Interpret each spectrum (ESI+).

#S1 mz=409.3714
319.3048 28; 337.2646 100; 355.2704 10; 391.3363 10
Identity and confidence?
Composition C26H49O3+; not identified further. This scan alone may not settle the call. Some main peaks are unassigned, so the spectrum may be mixed. tR 42.0 min.

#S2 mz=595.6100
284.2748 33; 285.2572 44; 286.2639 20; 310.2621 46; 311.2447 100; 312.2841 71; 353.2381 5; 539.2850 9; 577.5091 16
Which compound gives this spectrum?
Best ion formula, uncertain: C38H77N2O2+. The selected precursor is its M+2 isotope peak. Estimated probability 0.55. tR 41.4 min.

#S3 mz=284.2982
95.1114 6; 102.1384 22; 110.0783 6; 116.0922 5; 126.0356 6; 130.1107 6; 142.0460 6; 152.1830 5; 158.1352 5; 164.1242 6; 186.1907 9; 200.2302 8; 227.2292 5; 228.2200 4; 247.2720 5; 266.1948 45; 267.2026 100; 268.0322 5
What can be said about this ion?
Best ion formula, uncertain: C18H38NO+. This scan alone may not settle the call. tR 38.7 min.

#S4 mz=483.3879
137.1340 4 [C10H17+]; 191.1817 8 [C14H23+]; 273.1881 6 [C18H25O2+]; 357.3043 10; 411.3516 6; 447.3676 5 [C32H47O+ loss of 2 H2O]; 465.3781 100 [C32H49O2+ loss of H2O]; 483.3888 47 [C32H51O3+ (precursor)]
What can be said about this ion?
Best ion formula, uncertain: C32H51O3+. This scan alone may not settle the call. Estimated probability 0.76. tR 40.6 min.

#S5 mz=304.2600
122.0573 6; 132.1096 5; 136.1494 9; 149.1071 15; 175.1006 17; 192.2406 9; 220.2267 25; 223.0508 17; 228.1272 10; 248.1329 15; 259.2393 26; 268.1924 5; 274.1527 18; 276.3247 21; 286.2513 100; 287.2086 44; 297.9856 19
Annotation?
Best ion formula, uncertain: C18H35NNaO+. Another ion of the same compound would help confirm this. tR 39.9 min.

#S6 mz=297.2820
95.0866 16 [C7H11+]; 97.1022 6 [C7H13+]; 103.0764 5 [C5H11O2+]; 109.1023 12 [C8H13+]; 111.1181 5 [C8H15+]; 123.1181 8 [C9H15+]; 137.1339 4 [C10H17+]; 225.2235 26 [C15H29O+ loss of C4H8O]; 241.0650 4; 243.2343 100 [C15H31O2+ loss of C4H6]; 297.2816 98 [C19H37O2+ (precursor)]
Best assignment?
Best ion formula, uncertain: C19H37O2+. Estimated probability 0.81. tR 39.1 min.
Chance of each structure for C19H36O2 [M+H]+: 14% cyclobutyl pentadecanoate, CCCCCCCCCCCCCCC(=O)OC1CCC1 | 86% not listed

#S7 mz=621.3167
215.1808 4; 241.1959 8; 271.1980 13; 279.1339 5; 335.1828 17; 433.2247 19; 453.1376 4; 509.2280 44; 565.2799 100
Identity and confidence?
Composition C33H51O7P2+; not identified further. This scan alone may not settle the call. tR 41.1 min.

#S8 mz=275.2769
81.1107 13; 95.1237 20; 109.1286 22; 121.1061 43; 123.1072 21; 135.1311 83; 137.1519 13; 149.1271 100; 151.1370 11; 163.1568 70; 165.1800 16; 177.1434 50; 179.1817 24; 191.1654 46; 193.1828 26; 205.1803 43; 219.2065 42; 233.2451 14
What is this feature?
Composition C20H35+; not identified further. This scan alone may not settle the call. Some main peaks are unassigned, so the spectrum may be mixed. tR 41.4 min.

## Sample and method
Organism or sample type: Mus musculus
Instrument: LTQ Orbitrap Velos
Preparation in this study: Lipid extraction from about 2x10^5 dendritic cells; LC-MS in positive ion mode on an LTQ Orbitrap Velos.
Material: dendritic cells
Time: 0 h
Method: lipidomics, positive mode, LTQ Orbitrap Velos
Treatment: untreated
Study: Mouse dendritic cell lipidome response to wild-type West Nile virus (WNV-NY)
